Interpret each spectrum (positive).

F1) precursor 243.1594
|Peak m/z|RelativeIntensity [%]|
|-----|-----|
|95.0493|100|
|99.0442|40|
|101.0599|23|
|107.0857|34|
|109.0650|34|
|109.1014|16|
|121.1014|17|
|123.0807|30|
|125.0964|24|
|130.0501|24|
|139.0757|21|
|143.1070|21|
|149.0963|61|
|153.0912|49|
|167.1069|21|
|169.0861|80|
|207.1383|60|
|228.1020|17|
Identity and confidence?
Mass differences fit 2 H2O to 207.1383. Low-mass fragments fit 143.1070 C8H15O2+, 125.0964 C8H13O+, 123.0807 C8H11O+, 121.1014 C9H13+, 109.1014 C8H13+, 109.0650 C7H9O+, 107.0857 C8H11+, 101.0599 C5H9O2+, 99.0442 C5H7O2+, 95.0493 C6H7O+. It comes off at 2.4 min.

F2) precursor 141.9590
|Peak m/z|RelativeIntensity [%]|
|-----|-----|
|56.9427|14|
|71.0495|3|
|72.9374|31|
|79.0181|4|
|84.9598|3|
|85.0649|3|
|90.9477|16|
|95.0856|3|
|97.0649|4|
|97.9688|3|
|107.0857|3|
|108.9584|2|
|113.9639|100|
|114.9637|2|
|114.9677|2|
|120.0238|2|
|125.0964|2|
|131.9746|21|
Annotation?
Reads as inorganic or metal-containing ion. It comes off at 2.4 min.

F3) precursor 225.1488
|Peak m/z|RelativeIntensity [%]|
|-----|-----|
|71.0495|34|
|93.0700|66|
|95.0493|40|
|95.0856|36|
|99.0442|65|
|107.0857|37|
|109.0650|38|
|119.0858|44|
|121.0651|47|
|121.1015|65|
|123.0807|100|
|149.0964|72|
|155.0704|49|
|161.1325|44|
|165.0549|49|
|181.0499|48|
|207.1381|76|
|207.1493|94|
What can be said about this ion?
C13H21O3+; most likely C13H20O3 as [M+H]+. No structure assigned. It comes off at 2.4 min.
Fragment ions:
  m/z 207.1381 C13H19O2+ loss of H2O
  m/z 161.1325 C12H17+ loss of CH2O2 + H2O
  m/z 155.0704 C8H11O3+ loss of C5H10
  m/z 149.0964 C10H13O+ loss of C3H8O2
  m/z 123.0807 C8H11O+
  m/z 121.1015 C9H13+
  m/z 121.0651 C8H9O+
  m/z 119.0858 C9H11+
  m/z 109.0650 C7H9O+
  m/z 107.0857 C8H11+
  m/z 99.0442 C5H7O2+
  m/z 95.0856 C7H11+
  m/z 95.0493 C6H7O+
  m/z 93.0700 C7H9+
  m/z 71.0495 C4H7O+

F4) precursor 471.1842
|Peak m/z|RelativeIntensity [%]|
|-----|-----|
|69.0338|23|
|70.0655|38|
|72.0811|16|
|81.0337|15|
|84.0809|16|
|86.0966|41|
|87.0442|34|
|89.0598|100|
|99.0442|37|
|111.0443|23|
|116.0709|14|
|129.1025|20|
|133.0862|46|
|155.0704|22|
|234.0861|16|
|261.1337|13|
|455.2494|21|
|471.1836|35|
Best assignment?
Candidate ion formulas, none certain: C18H27N6O9+, score 0.13. Low-mass fragments fit 155.0704 C8H11O3+, 133.0862 C6H13O3+, 129.1025 C6H13N2O+, 116.0709 C5H10NO2+, 111.0443 C6H7O2+, 99.0442 C5H7O2+, 89.0598 C4H9O2+, 87.0442 C4H7O2+, 86.0966 C5H12N+, 84.0809 C5H10N+, 81.0337 C5H5O+, 72.0811 C4H10N+, 70.0655 C4H8N+, 69.0338 C4H5O+. Commonly read as 133.0862 (polyethylene glycol unit), 89.0598 (polyethylene glycol unit), 86.0966 (leucine or isoleucine immonium), though other structures fit. It comes off at 2.5 min.

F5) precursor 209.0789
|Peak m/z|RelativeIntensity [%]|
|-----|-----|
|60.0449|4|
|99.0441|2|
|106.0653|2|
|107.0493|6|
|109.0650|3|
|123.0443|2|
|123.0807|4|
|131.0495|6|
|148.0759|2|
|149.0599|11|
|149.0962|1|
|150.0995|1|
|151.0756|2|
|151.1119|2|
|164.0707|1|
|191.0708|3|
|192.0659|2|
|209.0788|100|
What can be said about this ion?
C9H14NaO4+; most likely C9H14O4 as [M+Na]+. No structure assigned. Another ion of the same compound would help confirm this. It comes off at 2.5 min.
Fragment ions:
  m/z 209.0788 precursor
  m/z 151.0756 C9H11O2+ loss of H3NaO2
  m/z 149.0599 C9H9O2+ loss of H5NaO2
  m/z 131.0495 C9H7O+ loss of H7NaO3
  m/z 123.0807 C8H11O+ loss of CH3NaO3
  m/z 123.0443 C7H7O2+ loss of C2H7NaO2
  m/z 109.0650 C7H9O+
  m/z 107.0493 C7H7O+
  m/z 99.0441 C5H7O2+

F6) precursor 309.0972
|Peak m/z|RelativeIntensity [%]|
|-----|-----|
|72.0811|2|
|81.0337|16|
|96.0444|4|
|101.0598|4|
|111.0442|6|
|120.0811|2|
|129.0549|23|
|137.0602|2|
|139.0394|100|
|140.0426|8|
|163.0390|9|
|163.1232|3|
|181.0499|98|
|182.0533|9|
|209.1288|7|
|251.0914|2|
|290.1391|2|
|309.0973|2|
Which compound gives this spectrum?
Best ion formula, uncertain: C15H17O7+. It comes off at 2.5 min.
Fragment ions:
  m/z 309.0973 precursor
  m/z 181.0499 C9H9O4+
  m/z 163.0390 C9H7O3+
  m/z 139.0394 C7H7O3+
  m/z 129.0549 C6H9O3+
  m/z 111.0442 C6H7O2+
  m/z 81.0337 C5H5O+

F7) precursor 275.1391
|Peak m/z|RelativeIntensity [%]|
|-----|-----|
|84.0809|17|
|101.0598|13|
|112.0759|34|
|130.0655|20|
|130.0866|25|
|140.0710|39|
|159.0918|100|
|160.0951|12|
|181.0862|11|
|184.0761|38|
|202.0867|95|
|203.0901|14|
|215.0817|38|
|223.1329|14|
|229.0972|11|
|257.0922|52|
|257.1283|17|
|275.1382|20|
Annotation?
Mass differences fit H2O to 257.1283, C2H6O to 229.0972, C3H9NO2 to 184.0761. Low-mass fragments fit 159.0918 C10H11N2+, 140.0710 C7H10NO2+, 130.0866 C6H12NO2+, 130.0655 C9H8N+, 112.0759 C6H10NO+, 101.0598 C5H9O2+, 84.0809 C5H10N+. Commonly read as 159.0918 (tryptophan immonium), 130.0655 (indole methylene), 84.0809 (lysine or pipecolate immonium), though other structures fit. It comes off at 2.5 min.

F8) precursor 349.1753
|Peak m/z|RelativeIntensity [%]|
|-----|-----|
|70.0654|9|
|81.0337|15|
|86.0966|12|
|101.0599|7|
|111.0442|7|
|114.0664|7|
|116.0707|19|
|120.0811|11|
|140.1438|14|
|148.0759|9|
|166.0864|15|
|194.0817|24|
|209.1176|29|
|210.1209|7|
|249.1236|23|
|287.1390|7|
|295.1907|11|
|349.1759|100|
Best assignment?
Best ion formula, uncertain: C18H25N2O5+. A better scan would help confirm this. It comes off at 2.5 min.
Fragment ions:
  m/z 349.1759 precursor
  m/z 287.1390 C16H19N2O3+ loss of C2H6O2
  m/z 249.1236 C13H17N2O3+
  m/z 209.1176 C12H17O3+
  m/z 194.0817 C10H12NO3+
  m/z 166.0864 C9H12NO2+
  m/z 148.0759 C9H10NO+
  m/z 140.1438 C9H18N+
  m/z 120.0811 C8H10N+
  m/z 116.0707 C5H10NO2+
  m/z 111.0442 C6H7O2+
  m/z 101.0599 C5H9O2+
  m/z 86.0966 C5H12N+
  m/z 81.0337 C5H5O+
  m/z 70.0654 C4H8N+

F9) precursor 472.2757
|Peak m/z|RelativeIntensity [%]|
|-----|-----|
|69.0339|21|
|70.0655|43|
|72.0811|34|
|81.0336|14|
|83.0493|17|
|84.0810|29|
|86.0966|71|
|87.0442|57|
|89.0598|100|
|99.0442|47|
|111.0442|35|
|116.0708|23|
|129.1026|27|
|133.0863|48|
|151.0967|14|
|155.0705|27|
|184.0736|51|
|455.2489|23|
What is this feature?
Candidate ion formulas, none certain: C20H42NO11+, score 0.76. If C20H42NO11+: assigned ions: 455.2489 C20H39O11+, 155.0705 C8H11O3+, 151.0967 C6H15O4+, 133.0863 C6H13O3+, 111.0442 C6H7O2+, 99.0442 C5H7O2+, 89.0598 C4H9O2+, 87.0442 C4H7O2+, 83.0493 C5H7O+, 81.0336 C5H5O+, 69.0339 C4H5O+. Mass differences fit NH3 to 455.2489. It comes off at 2.5 min.

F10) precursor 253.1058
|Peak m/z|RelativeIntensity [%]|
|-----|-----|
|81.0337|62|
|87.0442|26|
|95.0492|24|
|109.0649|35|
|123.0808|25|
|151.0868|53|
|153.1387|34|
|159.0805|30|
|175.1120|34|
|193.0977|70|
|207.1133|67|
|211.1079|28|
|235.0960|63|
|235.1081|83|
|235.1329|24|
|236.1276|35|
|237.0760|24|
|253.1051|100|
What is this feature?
Best ion formula, uncertain: C11H18NaO5+. Another ion of the same compound would help confirm this. It comes off at 2.5 min.

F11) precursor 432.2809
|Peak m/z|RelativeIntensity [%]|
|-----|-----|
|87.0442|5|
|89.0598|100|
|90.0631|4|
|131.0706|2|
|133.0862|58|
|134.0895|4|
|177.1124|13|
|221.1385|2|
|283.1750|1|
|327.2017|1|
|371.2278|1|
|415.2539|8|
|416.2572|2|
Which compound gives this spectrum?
Likely Nonaethylene glycol, OCCOCCOCCOCCOCCOCCOCCOCCOCCO (C18H38O10, [M+NH4]+). Class: Organooxygen compounds. It comes off at 2.5 min.
Fragment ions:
  m/z 415.2539 C18H39O10+ loss of NH3
  m/z 177.1124 C8H17O4+
  m/z 133.0862 C6H13O3+
  m/z 89.0598 C4H9O2+
  m/z 87.0442 C4H7O2+
Possible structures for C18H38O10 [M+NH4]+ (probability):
  88% Nonaethylene glycol, OCCOCCOCCOCCOCCOCCOCCOCCOCCO
  12% not listed

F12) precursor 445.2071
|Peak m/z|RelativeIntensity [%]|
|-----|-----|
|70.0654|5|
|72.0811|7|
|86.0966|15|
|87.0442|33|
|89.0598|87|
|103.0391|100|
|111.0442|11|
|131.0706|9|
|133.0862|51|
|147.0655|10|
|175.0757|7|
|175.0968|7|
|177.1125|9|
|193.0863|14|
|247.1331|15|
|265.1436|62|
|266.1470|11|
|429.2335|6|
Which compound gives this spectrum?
Mass differences fit C6H12O6 to 265.1436. Low-mass fragments fit 147.0655 C6H11O4+, 133.0862 C6H13O3+, 131.0706 C6H11O3+, 111.0442 C6H7O2+, 103.0391 C4H7O3+, 89.0598 C4H9O2+, 87.0442 C4H7O2+, 86.0966 C5H12N+, 72.0811 C4H10N+, 70.0654 C4H8N+. Commonly read as 133.0862 (polyethylene glycol unit), 89.0598 (polyethylene glycol unit), though other structures fit. It comes off at 2.5 min.

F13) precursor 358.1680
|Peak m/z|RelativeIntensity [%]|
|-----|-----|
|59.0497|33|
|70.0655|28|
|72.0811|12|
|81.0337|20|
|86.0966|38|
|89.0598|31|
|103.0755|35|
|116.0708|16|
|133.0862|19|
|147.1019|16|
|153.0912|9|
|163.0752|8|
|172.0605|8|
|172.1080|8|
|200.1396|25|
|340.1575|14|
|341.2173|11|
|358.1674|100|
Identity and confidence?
Mass differences fit H2O to 340.1575. Low-mass fragments fit 172.1080 C7H14N3O2+, 147.1019 C7H15O3+, 133.0862 C6H13O3+, 116.0708 C5H10NO2+, 103.0755 C5H11O2+, 89.0598 C4H9O2+, 86.0966 C5H12N+, 81.0337 C5H5O+, 72.0811 C4H10N+, 70.0655 C4H8N+, 59.0497 C3H7O+. Commonly read as 133.0862 (polyethylene glycol unit), 89.0598 (polyethylene glycol unit), 86.0966 (leucine or isoleucine immonium), though other structures fit. It comes off at 2.5 min.

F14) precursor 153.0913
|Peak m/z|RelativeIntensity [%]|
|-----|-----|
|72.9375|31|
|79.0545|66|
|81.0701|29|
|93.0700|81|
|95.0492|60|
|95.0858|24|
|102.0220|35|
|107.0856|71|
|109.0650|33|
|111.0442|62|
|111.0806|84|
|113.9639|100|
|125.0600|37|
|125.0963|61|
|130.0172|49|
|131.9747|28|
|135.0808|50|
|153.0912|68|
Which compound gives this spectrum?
The ion is C9H13O2+. It comes off at 2.5 min.
Fragment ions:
  m/z 153.0912 precursor
  m/z 135.0808 C9H11O+ loss of H2O
  m/z 125.0963 C8H13O+ loss of CO
  m/z 125.0600 C7H9O2+ loss of C2H4
  m/z 111.0806 C7H11O+ loss of C2H2O
  m/z 111.0442 C6H7O2+ loss of C3H6
  m/z 109.0650 C7H9O+ loss of C2H4O
  m/z 107.0856 C8H11+ loss of CH2O2
  m/z 95.0858 C7H11+ loss of C2H2O2
  m/z 95.0492 C6H7O+ loss of C3H6O
  m/z 93.0700 C7H9+ loss of C2H4O2
  m/z 81.0701 C6H9+ loss of C3H4O2
  m/z 79.0545 C6H7+ loss of C3H6O2

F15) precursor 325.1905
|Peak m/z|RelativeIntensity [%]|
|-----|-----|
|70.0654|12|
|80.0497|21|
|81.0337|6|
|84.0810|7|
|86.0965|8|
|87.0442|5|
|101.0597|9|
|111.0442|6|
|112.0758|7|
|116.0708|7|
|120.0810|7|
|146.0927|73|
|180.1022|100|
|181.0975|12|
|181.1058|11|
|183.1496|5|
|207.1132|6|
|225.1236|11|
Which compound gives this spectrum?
Candidate ion formulas, none certain: C12H29N4O4S+, score 0.20. Low-mass fragments fit 146.0927 C5H12N3O2+, 120.0810 C8H10N+, 116.0708 C5H10NO2+, 112.0758 C6H10NO+, 111.0442 C6H7O2+, 101.0597 C5H9O2+, 87.0442 C4H7O2+, 86.0965 C5H12N+, 84.0810 C5H10N+, 81.0337 C5H5O+, 80.0497 C5H6N+, 70.0654 C4H8N+. It comes off at 2.5 min.

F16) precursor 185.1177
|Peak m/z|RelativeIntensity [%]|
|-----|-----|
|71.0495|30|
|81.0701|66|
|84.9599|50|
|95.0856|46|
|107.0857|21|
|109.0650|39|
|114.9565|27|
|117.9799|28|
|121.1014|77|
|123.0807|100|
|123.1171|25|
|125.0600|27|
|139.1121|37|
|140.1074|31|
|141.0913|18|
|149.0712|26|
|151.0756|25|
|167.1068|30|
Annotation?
Mass differences fit H2O to 167.1068, CH2O2 to 139.1121, CH2O2 + H2O to 121.1014. Low-mass fragments fit 141.0913 C8H13O2+, 140.1074 C8H14NO+, 139.1121 C9H15O+, 125.0600 C7H9O2+, 123.1171 C9H15+, 123.0807 C8H11O+, 121.1014 C9H13+, 109.0650 C7H9O+, 107.0857 C8H11+, 95.0856 C7H11+, 81.0701 C6H9+, 71.0495 C4H7O+. It comes off at 2.5 min.

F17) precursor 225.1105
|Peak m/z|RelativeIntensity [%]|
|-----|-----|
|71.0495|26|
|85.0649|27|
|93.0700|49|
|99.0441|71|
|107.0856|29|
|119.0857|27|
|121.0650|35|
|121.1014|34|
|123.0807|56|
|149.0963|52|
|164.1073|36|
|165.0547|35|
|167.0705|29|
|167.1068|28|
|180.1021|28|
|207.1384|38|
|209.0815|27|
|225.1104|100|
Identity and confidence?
Best ion formula, uncertain: C10H18NaO4+. This spectrum alone may not be enough to confirm it. It comes off at 2.6 min.
Fragment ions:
  m/z 225.1104 precursor
  m/z 167.1068 C10H15O2+ loss of H3NaO2
  m/z 149.0963 C10H13O+ loss of H5NaO3
  m/z 123.0807 C8H11O+
  m/z 121.1014 C9H13+
  m/z 121.0650 C8H9O+
  m/z 119.0857 C9H11+
  m/z 107.0856 C8H11+
  m/z 99.0441 C5H7O2+
  m/z 93.0700 C7H9+
  m/z 85.0649 C5H9O+
  m/z 71.0495 C4H7O+

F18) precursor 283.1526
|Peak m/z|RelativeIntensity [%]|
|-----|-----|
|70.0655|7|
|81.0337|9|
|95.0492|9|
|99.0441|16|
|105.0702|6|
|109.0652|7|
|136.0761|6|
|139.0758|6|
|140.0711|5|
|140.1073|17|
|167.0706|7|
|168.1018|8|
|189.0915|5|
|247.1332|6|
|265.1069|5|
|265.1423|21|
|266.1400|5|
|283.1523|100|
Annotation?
Mass differences fit H2O to 265.1423. Low-mass fragments fit 140.1073 C8H14NO+, 139.0758 C8H11O2+, 136.0761 C8H10NO+, 109.0652 C7H9O+, 105.0702 C8H9+, 99.0441 C5H7O2+, 95.0492 C6H7O+, 81.0337 C5H5O+, 70.0655 C4H8N+. Commonly read as 136.0761 (tyrosine immonium), 70.0655 (proline immonium), though other structures fit. It comes off at 2.6 min.

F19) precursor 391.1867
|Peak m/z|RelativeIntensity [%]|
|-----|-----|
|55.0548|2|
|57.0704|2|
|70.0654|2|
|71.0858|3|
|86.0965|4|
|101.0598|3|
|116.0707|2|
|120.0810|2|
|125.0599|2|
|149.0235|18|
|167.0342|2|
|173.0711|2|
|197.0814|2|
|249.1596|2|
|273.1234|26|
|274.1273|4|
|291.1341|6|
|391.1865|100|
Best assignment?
Best ion formula, uncertain: C20H27N2O6+. Another ion of the same compound would help confirm this. It comes off at 2.6 min.
Fragment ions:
  m/z 391.1865 precursor
  m/z 291.1341 C15H19N2O4+
  m/z 273.1234 C15H17N2O3+
  m/z 249.1596 C14H21N2O2+
  m/z 197.0814 C10H13O4+
  m/z 173.0711 C10H9N2O+
  m/z 167.0342 C8H7O4+
  m/z 149.0235 C8H5O3+
  m/z 125.0599 C7H9O2+
  m/z 120.0810 C8H10N+
  m/z 116.0707 C5H10NO2+
  m/z 101.0598 C5H9O2+
  m/z 86.0965 C5H12N+
  m/z 71.0858 C5H11+
  m/z 70.0654 C4H8N+
  m/z 57.0704 C4H9+
  m/z 55.0548 C4H7+

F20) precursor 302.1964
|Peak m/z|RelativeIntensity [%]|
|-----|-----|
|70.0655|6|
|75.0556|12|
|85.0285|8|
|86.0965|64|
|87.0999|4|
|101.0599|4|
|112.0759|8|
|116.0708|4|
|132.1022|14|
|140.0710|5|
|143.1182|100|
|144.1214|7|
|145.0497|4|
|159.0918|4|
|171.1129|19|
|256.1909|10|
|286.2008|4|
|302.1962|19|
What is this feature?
The ion is C15H28NO5+. A better scan would help confirm this. Some main peaks are unassigned, so the spectrum may be mixed. It comes off at 2.6 min.

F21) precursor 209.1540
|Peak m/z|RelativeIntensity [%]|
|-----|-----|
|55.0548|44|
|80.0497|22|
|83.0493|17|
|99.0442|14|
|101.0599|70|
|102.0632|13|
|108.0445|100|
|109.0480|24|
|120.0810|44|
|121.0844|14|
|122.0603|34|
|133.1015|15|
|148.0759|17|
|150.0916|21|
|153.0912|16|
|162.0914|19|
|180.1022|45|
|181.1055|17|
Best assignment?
Mass differences fit C4H8 to 153.0912. Low-mass fragments fit 150.0916 C9H12NO+, 133.1015 C10H13+, 101.0599 C5H9O2+, 99.0442 C5H7O2+, 83.0493 C5H7O+, 55.0548 C4H7+. It comes off at 2.6 min.

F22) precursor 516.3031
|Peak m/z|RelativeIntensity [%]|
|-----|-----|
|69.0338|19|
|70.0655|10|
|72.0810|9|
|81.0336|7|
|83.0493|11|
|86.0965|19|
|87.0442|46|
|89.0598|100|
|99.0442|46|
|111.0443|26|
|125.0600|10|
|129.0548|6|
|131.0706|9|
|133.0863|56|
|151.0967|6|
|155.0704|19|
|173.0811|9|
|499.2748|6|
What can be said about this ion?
Best ion formula, uncertain: C22H46NO12+. It comes off at 2.6 min.
Fragment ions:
  m/z 499.2748 C22H43O12+ loss of NH3
  m/z 173.0811 C8H13O4+
  m/z 155.0704 C8H11O3+
  m/z 151.0967 C6H15O4+
  m/z 133.0863 C6H13O3+
  m/z 131.0706 C6H11O3+
  m/z 129.0548 C6H9O3+
  m/z 125.0600 C7H9O2+
  m/z 111.0443 C6H7O2+
  m/z 99.0442 C5H7O2+
  m/z 89.0598 C4H9O2+
  m/z 87.0442 C4H7O2+
  m/z 83.0493 C5H7O+
  m/z 81.0336 C5H5O+
  m/z 69.0338 C4H5O+
Possible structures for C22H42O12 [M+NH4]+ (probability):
  28% OCCOCCOCCOCCOC1COC2C(OCCOCCOCCOCCO)COC12
  6% O=C(CCCCC(=O)OCCOCCOCCOCCO)OCCOCCOCCOCCO
  3% OCCOCCOCCOCCOCCOC1COC2C(OCCOCCOCCO)COC12 (in silico)
  63% not listed

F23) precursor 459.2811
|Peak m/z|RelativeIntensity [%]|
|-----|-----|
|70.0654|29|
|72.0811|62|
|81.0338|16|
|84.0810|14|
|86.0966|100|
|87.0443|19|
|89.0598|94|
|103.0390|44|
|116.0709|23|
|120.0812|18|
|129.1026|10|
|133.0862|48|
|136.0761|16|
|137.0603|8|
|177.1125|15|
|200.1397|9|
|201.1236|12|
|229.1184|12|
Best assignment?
C21H39N4O7+; most likely C21H38N4O7 as [M+H]+. No structure assigned. It comes off at 2.6 min.
Fragment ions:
  m/z 229.1184 C10H17N2O4+
  m/z 201.1236 C9H17N2O3+
  m/z 200.1397 C9H18N3O2+
  m/z 177.1125 C8H17O4+
  m/z 137.0603 C8H9O2+
  m/z 136.0761 C8H10NO+
  m/z 133.0862 C6H13O3+
  m/z 129.1026 C6H13N2O+
  m/z 120.0812 C8H10N+
  m/z 116.0709 C5H10NO2+
  m/z 103.0390 C4H7O3+
  m/z 89.0598 C4H9O2+
  m/z 87.0443 C4H7O2+
  m/z 86.0966 C5H12N+
  m/z 84.0810 C5H10N+
  m/z 81.0338 C5H5O+
  m/z 72.0811 C4H10N+
  m/z 70.0654 C4H8N+

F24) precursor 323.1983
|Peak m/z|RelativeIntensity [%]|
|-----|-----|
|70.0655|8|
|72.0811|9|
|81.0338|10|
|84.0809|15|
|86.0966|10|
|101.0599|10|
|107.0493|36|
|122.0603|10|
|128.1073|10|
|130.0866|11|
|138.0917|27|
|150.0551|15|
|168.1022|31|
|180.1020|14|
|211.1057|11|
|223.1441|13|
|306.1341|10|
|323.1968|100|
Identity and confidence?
Low-mass fragments fit 138.0917 C8H12NO+, 130.0866 C6H12NO2+, 128.1073 C7H14NO+, 122.0603 C7H8NO+, 107.0493 C7H7O+, 101.0599 C5H9O2+, 86.0966 C5H12N+, 84.0809 C5H10N+, 81.0338 C5H5O+, 72.0811 C4H10N+, 70.0655 C4H8N+. Commonly read as 86.0966 (leucine or isoleucine immonium), 84.0809 (lysine or pipecolate immonium), 70.0655 (proline immonium), though other structures fit. It comes off at 2.6 min.

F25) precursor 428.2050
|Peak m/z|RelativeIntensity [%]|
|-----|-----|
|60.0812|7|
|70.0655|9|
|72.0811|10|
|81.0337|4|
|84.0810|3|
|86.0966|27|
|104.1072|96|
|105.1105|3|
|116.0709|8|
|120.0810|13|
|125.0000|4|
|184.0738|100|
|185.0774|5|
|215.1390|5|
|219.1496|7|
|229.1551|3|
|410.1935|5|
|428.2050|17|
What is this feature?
Probably LPC 9:1;O2, C17H34NO9P, as [M+H]+. It comes off at 2.6 min.
Fragment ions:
  m/z 428.2050 precursor
  m/z 410.1935 C17H33NO8P+ loss of H2O
  m/z 184.0738 C5H15NO4P+
  m/z 125.0000 C2H6O4P+
  m/z 120.0810 C8H10N+
  m/z 116.0709 C5H10NO2+
  m/z 104.1072 C5H14NO+
  m/z 86.0966 C5H12N+
  m/z 81.0337 C5H5O+
  m/z 72.0811 C4H10N+
  m/z 70.0655 C4H8N+
  m/z 60.0812 C3H10N+

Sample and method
Source: Homo sapiens
Instrument: Q Exactive
Study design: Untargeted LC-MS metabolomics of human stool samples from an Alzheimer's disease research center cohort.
This injection: material: stool
Title: U19 Stanford ADRC Samples
